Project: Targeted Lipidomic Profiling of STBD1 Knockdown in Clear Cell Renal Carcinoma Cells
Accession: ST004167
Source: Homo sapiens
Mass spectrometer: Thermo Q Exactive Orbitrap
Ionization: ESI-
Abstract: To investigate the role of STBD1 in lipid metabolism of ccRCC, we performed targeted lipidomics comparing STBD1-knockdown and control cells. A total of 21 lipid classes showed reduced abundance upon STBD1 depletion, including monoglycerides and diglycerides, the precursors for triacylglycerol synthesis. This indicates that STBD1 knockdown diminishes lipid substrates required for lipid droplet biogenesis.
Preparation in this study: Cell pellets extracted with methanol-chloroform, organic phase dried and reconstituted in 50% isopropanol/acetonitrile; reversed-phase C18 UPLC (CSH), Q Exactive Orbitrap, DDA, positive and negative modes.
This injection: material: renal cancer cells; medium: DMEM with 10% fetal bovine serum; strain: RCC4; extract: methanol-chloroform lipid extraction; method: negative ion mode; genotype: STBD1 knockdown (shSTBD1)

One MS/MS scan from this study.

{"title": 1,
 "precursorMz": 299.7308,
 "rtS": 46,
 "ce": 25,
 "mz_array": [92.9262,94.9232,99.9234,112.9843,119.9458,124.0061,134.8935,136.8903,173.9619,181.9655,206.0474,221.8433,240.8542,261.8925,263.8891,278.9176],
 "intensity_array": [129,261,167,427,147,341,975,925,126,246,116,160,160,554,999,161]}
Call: Likely inorganic or metal-containing ion.
